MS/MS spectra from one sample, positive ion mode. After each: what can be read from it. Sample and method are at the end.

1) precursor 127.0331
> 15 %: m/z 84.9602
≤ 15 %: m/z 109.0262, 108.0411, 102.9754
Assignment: Reads as inorganic or metal-containing ion. (p = 0.80). tR 2.3 min.

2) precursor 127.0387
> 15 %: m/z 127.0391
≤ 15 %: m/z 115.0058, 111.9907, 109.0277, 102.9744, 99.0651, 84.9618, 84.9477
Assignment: Tentative composition C6H7O3+. tR 3.2 min.

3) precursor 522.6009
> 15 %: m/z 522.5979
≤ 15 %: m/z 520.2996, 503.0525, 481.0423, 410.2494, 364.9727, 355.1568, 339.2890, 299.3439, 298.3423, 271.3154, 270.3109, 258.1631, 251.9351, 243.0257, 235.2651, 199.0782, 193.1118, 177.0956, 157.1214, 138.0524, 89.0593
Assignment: Tentative composition C36H76N+. A better scan would help confirm this. tR 5.5 min.

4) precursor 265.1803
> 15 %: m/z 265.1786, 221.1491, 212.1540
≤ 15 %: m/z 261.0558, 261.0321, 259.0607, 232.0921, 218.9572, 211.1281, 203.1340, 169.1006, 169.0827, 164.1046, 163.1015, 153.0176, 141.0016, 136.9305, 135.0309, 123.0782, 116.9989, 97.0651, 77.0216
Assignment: Tentative composition C16H25O3+. A better scan would help confirm this. tR 5.2 min.

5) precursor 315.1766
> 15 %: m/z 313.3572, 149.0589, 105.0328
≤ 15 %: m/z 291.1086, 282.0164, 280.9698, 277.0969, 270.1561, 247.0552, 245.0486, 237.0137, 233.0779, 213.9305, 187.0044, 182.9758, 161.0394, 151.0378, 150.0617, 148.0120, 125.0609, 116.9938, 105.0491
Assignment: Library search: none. No formula scored well. Fragments with one fitting formula: 125.0609 C7H9O2+. tR 3.5 min.

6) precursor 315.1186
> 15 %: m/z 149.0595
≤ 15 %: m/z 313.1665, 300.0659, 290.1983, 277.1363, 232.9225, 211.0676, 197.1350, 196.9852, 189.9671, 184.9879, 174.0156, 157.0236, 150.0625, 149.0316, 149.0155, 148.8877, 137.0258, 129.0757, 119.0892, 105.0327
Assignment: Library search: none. Ranked ion formulas (unconfirmed): C13H19N2O7+ 0.08. tR 2.1 min.

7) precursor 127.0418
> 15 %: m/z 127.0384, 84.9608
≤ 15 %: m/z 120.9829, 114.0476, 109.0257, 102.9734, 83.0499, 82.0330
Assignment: Reads as inorganic or metal-containing ion. (p = 0.80). tR 3.6 min.

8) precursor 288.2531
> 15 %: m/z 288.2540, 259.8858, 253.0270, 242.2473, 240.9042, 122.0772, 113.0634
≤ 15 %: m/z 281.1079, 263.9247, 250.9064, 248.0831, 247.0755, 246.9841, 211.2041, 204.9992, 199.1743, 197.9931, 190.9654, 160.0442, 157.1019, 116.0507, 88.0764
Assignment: Likely formula C16H33NO3 ([M+H]+, ion C16H34NO3+). tR 4.8 min.

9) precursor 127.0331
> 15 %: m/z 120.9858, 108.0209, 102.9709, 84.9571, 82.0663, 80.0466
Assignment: Reads as inorganic or metal-containing ion. (p = 0.80). tR 3.3 min.

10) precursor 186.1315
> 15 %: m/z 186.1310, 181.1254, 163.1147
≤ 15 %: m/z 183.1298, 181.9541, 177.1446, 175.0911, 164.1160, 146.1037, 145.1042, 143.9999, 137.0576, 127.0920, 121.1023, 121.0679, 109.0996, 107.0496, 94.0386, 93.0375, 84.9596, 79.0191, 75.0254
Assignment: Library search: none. No formula scored well. tR 3.8 min.

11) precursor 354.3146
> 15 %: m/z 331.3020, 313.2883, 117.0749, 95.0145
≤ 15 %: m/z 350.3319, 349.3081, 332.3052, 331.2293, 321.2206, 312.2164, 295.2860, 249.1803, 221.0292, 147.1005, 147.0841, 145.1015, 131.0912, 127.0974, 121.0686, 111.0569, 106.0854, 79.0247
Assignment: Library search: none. No formula scored well. Fragments with one fitting formula: 145.1015 C11H13+, 106.0854 C4H12NO2+. tR 5.4 min.

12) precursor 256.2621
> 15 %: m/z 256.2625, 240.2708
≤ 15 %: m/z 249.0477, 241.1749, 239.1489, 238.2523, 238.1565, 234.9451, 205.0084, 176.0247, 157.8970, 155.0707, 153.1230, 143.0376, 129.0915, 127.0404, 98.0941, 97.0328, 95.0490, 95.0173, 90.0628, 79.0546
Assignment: Ion formula C16H34NO+; adduct and structure open. A better scan would help confirm this. tR 4.5 min.

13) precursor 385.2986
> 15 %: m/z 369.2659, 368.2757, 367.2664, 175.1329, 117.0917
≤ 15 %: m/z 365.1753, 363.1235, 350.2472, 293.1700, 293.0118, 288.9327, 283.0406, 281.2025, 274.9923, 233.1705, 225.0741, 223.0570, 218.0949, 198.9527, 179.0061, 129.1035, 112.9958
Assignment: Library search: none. No formula scored well. Fragments with one fitting formula: 129.1035 C6H13N2O+, 117.0917 C6H13O2+. tR 3.6 min.

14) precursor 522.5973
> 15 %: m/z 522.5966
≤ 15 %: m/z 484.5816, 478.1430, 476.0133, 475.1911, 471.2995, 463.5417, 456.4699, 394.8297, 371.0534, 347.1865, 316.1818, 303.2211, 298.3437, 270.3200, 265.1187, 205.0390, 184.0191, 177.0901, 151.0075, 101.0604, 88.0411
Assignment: Ion formula C36H76N+; adduct and structure open. tR 5.0 min.

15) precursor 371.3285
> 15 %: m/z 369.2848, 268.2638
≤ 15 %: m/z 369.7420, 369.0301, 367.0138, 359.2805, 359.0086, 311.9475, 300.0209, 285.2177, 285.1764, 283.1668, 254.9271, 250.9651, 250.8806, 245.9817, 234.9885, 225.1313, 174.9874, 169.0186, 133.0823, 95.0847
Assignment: Tentative composition C21H43N2O3+. A better scan would help confirm this. (p = 0.59). tR 5.1 min.
Fragment ions: 95.0847 = C7H11+ | 268.2638 = C17H34NO+ | 285.2177 = C15H29N2O3+

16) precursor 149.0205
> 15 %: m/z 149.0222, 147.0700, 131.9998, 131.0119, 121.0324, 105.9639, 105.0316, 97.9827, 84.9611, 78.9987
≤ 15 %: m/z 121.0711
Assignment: Tentative composition C6H6NaO3+. Another ion of the same compound would help confirm this. tR 1.2 min.

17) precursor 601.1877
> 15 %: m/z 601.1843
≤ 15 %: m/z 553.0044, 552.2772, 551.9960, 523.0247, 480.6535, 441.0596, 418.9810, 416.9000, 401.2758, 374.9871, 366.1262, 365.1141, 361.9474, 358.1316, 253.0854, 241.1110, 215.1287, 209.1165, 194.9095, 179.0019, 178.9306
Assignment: Tentative composition C28H34NaO13+. A better scan would help confirm this. tR 3.9 min.

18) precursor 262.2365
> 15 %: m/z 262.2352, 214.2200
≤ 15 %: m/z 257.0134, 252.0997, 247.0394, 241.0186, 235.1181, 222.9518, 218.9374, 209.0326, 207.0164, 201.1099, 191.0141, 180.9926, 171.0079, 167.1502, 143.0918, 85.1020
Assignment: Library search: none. No formula scored well. Fragments with one fitting formula: 85.1020 C6H13+. tR 4.1 min.

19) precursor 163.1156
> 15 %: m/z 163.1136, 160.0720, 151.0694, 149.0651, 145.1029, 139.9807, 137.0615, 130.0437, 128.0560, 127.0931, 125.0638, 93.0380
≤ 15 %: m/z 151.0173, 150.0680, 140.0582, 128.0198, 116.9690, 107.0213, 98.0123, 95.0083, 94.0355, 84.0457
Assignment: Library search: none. No formula scored well. tR 3.7 min.

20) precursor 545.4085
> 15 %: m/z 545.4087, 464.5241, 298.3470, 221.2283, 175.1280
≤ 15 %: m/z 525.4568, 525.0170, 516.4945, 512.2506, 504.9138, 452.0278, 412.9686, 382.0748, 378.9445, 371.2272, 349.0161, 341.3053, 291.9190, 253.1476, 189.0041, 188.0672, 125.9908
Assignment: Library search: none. No formula scored well. tR 5.1 min.

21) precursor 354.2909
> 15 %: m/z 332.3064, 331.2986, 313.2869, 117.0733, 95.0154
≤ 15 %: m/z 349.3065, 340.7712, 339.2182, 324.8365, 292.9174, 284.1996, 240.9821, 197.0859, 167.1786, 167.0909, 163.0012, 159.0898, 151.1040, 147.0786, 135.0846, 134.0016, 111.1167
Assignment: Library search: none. No formula scored well. Fragments with one fitting formula: 167.1786 C12H23+, 111.1167 C8H15+. tR 5.3 min.

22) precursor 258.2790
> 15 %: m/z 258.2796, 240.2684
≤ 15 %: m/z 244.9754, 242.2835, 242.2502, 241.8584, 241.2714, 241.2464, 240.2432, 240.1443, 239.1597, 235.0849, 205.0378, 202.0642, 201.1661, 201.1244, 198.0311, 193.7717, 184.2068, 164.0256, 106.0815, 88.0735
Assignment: Likely formula C16H35NO ([M+H]+, ion C16H36NO+). (p = 0.74). tR 4.4 min.
Fragment ions: 184.2068 = C12H26N+ | 240.2684 = C16H34N+ | 258.2796 = precursor

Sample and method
Mass spectrometer: impact
Sample: method: C18 reverse phase, ESI positive, Maxis Impact HD; run type: blank
Dataset: Malawi Legume Study
Keywords: Stool, metabolomics
Accession: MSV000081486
